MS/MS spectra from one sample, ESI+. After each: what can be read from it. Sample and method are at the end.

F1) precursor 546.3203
- TOP, above 50% of base peak: 405.301 [C25H41O4+ loss of C2H8NO4P]
- HIGH, 15-50%: 179.143 [C12H19O+],331.263 [C22H35O2+]
- MID, 4-15%: 81.070 [C6H9+],105.070 [C8H9+],107.086 [C8H11+],119.086 [C9H11+],123.081 [C8H11O+],133.101 [C10H13+],147.117 [C11H15+],175.148 [C13H19+],289.216 [C19H29O2+],349.276 [C25H35N+•],375.289 [C24H39O3+ loss of C3H10NO5P],387.290 [C25H39O3+ loss of C2H10NO5P]
- LOW, below 4%: 93.070,95.086,109.065,121.101,159.117,177.126,205.159,293.211,347.259,503.278
ID: Probably PE 22:3, C27H48NO8P, as [M+H]+. (p = 0.83). Retention time: 277 s.

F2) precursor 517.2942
- TOP, above 50% of base peak: 113.000 [CH6O4P+],179.143 [C12H19O+],331.263 [C22H35O2+ loss of C4H11O6P],405.300 [C25H41O4+ loss of CH5O4P]
- HIGH, 15-50%: 133.101 [C10H13+],187.036 [C4H12O6P+]
- MID, 4-15%: 81.070 [C6H9+],93.070 [C7H9+],105.070 [C8H9+],107.085 [C8H11+],119.086 [C9H11+],121.101 [C9H13+],123.081 [C8H11O+],145.102 [C11H13+],147.117 [C11H15+],163.111 [C11H15O+],175.149 [C13H19+],177.127 [C12H17O+],205.160,230.932,289.215,307.064,349.276,375.293,378.028,387.291
ID: Best ion formula, uncertain: C26H46O8P+. (p = 0.67). Retention time: 287 s.

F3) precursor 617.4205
- TOP, above 50% of base peak: 221.154 [C14H21O2+],525.358 [C33H49O5+ loss of C7H8],617.422 [C40H57O5+ (precursor)]
- HIGH, 15-50%: 83.086 [C6H11+],105.070 [C8H9+],107.086 [C8H11+],119.086 [C9H11+],121.101 [C9H13+],133.101 [C10H13+],145.101 [C11H13+],157.101 [C12H13+],163.112 [C11H15O+],165.092 [C10H13O2+]
- MID, 4-15%: 81.070 [C6H9+],93.070 [C7H9+],95.086 [C7H11+],97.065 [C6H9O+],109.101 [C8H13+],131.086 [C10H11+],135.117 [C10H15+],139.113 [C9H15O+],147.081 [C10H11O+],147.117 [C11H15+],151.076 [C9H11O2+],159.117 [C12H15+],161.097 [C11H13O+],169.102 [C13H13+],171.117 [C13H15+],173.096 [C12H13O+],181.123 [C11H17O2+],185.133 [C14H17+],197.133 [C15H17+],203.142,207.139 [C13H19O2+],209.133 [C16H17+],240.173
ID: Likely formula C40H56O5 ([M+H]+, ion C40H57O5+). (p = 0.84). Retention time: 294 s.

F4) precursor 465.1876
- TOP, above 50% of base peak: 405.166 [C20H25N2O7+ loss of C2H4O2]
- HIGH, 15-50%: 75.044 [C3H7O2+],192.102 [C11H14NO2+],313.118 [C17H17N2O4+ loss of C5H12O5],336.261,337.082,341.114,369.109 [C19H17N2O6+ loss of C3H12O3],373.140 [C19H21N2O6+ loss of C3H8O3],401.134 [C20H21N2O7+ loss of C2H8O2],433.161 [C21H25N2O8+ loss of CH4O]
- MID, 4-15%: 81.070 [C6H9+],95.086 [C7H11+],113.000,143.034 [C6H7O4+],164.107 [C10H14NO+],169.026,186.091 [C12H12NO+],213.103 [C13H13N2O+],215.118 [C13H15N2O+],231.113 [C13H15N2O2+],241.097 [C14H13N2O2+],253.098 [C15H13N2O2+],265.097,269.092 [C15H13N2O3+ loss of C7H16O6],273.124 [C15H17N2O3+ loss of C7H12O6],281.092,285.123 [C16H17N2O3+ loss of C6H12O6],297.123 [C17H17N2O3+ loss of C5H12O6],299.103 [C16H15N2O4+ loss of C6H14O5],301.118 [C16H17N2O4+ loss of C6H12O5],309.086,311.259,325.118,327.098,355.093
ID: Best ion formula, uncertain: C22H29N2O9+. (p = 0.63). Retention time: 305 s.

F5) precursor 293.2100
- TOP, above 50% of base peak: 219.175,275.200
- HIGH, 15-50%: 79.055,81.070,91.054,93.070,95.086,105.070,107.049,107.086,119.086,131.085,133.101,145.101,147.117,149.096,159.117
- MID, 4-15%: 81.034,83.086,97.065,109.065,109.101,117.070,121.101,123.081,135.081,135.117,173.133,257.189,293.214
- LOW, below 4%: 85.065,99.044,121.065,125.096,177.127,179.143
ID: Mass differences fit H2O to 275.200. By mass alone: 159.117 C12H15+, 149.096 C10H13O+, 147.117 C11H15+, 145.101 C11H13+, 135.117 C10H15+, 133.101 C10H13+, 131.085 C10H11+, 123.081 C8H11O+, 121.101 C9H13+, 119.086 C9H11+, 117.070 C9H9+, 109.101 C8H13+, 109.065 C7H9O+, 107.086 C8H11+, 107.049 C7H7O+, 105.070 C8H9+, 97.065 C6H9O+, 95.086 C7H11+, 93.070 C7H9+, 91.054 C7H7+, 83.086 C6H11+, 81.070 C6H9+, 81.034 C5H5O+, 79.055 C6H7+. Retention time: 308 s.

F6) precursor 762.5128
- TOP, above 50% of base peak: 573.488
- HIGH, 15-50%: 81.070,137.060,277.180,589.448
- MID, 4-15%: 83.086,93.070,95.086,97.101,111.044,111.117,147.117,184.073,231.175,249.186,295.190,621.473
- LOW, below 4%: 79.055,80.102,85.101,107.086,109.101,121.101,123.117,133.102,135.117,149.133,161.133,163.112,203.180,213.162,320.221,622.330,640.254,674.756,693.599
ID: By mass alone: 111.044 C6H7O2+, 97.101 C7H13+, 95.086 C7H11+, 93.070 C7H9+, 83.086 C6H11+, 81.070 C6H9+. Retention time: 312 s.

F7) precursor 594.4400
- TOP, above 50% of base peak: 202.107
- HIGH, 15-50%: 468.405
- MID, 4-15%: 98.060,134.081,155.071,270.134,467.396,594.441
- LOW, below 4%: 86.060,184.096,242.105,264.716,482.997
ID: By mass alone: 134.081 C5H12NO3+, 98.060 C5H8NO+. Retention time: 327 s.

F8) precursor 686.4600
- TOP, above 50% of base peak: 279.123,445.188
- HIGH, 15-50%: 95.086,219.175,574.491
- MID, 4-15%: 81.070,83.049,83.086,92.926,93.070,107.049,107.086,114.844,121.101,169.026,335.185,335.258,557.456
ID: By mass alone: 121.101 C9H13+, 107.086 C8H11+, 107.049 C7H7O+, 95.086 C7H11+, 93.070 C7H9+, 83.086 C6H11+, 83.049 C5H7O+, 81.070 C6H9+. Retention time: 345 s.

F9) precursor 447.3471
- TOP, above 50% of base peak: 429.335
- HIGH, 15-50%: 83.086 [C6H11+],95.086 [C7H11+],163.075 [C10H11O2+],177.091 [C11H13O2+],179.071 [C10H11O3+],207.102 [C12H15O3+],411.325 [C28H43O2+ loss of 2 H2O],447.345 [C28H47O4+ (precursor)]
- MID, 4-15%: 81.070 [C6H9+],85.101 [C6H13+],97.101 [C7H13+],99.044 [C5H7O2+],107.085 [C8H11+],109.101 [C8H13+],113.060 [C6H9O2+],123.117 [C9H15+],137.060 [C8H9O2+],165.091 [C10H13O2+],167.070 [C9H11O3+],187.112 [C13H15O+],191.107 [C12H15O2+],193.086 [C11H13O3+],205.086 [C12H13O3+],205.122 [C13H17O2+],215.107 [C14H15O2+],217.122 [C14H17O2+],229.123 [C15H17O2+],231.138 [C15H19O2+],233.117 [C14H17O3+],303.233 [C20H31O2+ loss of C8H16O2],387.326 [C26H43O2+ loss of C2H4O2],401.340
- LOW, below 4%: 243.250,247.132,303.195
ID: Composition C28H47O4+; not identified further. (p = 0.99). Retention time: 354 s.
Possible structures for C28H46O4 [M+H]+ (probability): Cc1c(O)cc2c(c1C(=O)O)OC(C)(CCCC(C)CCCC(C)CCCC(C)C)CC2 (16%); none of these (84%)

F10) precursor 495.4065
- TOP, above 50% of base peak: 139.075 [C8H11O2+],477.394 [C30H53O4+ loss of H2O]
- HIGH, 15-50%: 127.075 [C7H11O2+],347.332 [C24H43O+ loss of C6H12O4],417.373 [C28H49O2+ loss of C2H6O3],445.368 [C29H49O3+ loss of CH6O2],450.367
- MID, 4-15%: 81.070 [C6H9+],83.086 [C6H11+],85.101 [C6H13+],95.085 [C7H11+],97.101 [C7H13+],107.086 [C8H11+],109.065 [C7H9O+],111.117 [C8H15+],123.081 [C8H11O+],125.060 [C7H9O2+],151.075 [C9H11O2+],163.075 [C10H11O2+],167.070 [C9H11O3+],177.091 [C11H13O2+],301.289 [C22H37+ loss of C8H18O5],319.300 [C22H39O+ loss of C8H16O4],373.311,399.363 [C28H47O+ loss of C2H8O4],403.357 [C27H47O2+ loss of C3H8O3],404.361,432.357
- LOW, below 4%: 99.044,105.070,109.101,137.096,149.060,193.121,427.357
ID: Likely formula C30H54O5 ([M+H]+, ion C30H55O5+). (p = 0.88). Retention time: 359 s.

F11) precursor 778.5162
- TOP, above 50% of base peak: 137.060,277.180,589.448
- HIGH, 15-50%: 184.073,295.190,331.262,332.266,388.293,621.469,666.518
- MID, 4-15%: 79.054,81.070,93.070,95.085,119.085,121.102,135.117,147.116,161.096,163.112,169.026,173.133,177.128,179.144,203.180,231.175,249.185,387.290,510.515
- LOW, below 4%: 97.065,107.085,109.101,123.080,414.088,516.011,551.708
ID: By mass alone: 137.060 C8H9O2+, 121.102 C9H13+, 119.085 C9H11+, 95.085 C7H11+, 93.070 C7H9+, 81.070 C6H9+, 79.054 C6H7+. Retention time: 371 s.

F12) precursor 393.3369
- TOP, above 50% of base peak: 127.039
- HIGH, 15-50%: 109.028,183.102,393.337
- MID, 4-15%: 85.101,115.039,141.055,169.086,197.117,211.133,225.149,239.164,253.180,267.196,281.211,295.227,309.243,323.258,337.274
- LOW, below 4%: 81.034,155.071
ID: By mass alone: 141.055 C7H9O3+, 127.039 C6H7O3+, 115.039 C5H7O3+, 109.028 C6H5O2+, 85.101 C6H13+. Retention time: 372 s.

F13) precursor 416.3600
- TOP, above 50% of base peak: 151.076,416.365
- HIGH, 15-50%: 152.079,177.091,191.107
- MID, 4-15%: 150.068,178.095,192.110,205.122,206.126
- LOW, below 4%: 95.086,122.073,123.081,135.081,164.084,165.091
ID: Best ion formula, uncertain: C28H47O2+. The selected precursor is its M+1 isotope peak. (p = 0.72). Retention time: 375 s.

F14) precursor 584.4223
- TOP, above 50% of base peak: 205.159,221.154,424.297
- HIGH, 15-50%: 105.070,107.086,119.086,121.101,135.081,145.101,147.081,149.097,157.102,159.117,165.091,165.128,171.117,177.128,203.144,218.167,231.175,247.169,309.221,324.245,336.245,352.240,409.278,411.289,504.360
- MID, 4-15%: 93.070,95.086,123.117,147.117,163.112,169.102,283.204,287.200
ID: Formula candidates: C38H54N3O2+, score 0.21. By mass alone: 171.117 C13H15+, 169.102 C13H13+, 165.128 C11H17O+, 165.091 C10H13O2+, 163.112 C11H15O+, 159.117 C12H15+, 157.102 C12H13+, 149.097 C10H13O+, 147.117 C11H15+, 145.101 C11H13+, 135.081 C9H11O+, 123.117 C9H15+, 121.101 C9H13+, 119.086 C9H11+, 107.086 C8H11+, 105.070 C8H9+, 95.086 C7H11+, 93.070 C7H9+. Retention time: 376 s.

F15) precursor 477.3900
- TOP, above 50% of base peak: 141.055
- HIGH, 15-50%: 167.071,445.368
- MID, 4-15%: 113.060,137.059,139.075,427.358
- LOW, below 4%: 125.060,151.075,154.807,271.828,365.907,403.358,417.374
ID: By mass alone: 167.071 C9H11O3+, 141.055 C7H9O3+, 113.060 C6H9O2+. Retention time: 388 s.

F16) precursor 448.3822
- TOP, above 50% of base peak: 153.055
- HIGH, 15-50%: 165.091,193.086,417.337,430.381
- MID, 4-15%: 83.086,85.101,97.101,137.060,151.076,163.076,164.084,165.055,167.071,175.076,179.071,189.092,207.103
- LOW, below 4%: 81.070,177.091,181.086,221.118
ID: By mass alone: 167.071 C9H11O3+, 165.091 C10H13O2+, 153.055 C8H9O3+, 151.076 C9H11O2+, 137.060 C8H9O2+, 85.101 C6H13+, 83.086 C6H11+. Retention time: 390 s.

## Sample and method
Organism: Cucumis melo
Mass spectrometer: q-exactive
Treatment: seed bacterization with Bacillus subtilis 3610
Time: 45 days plant
Material: leaf
Project: Bacterized plants 2 - control and 3610
Tags: Bacillus, melon
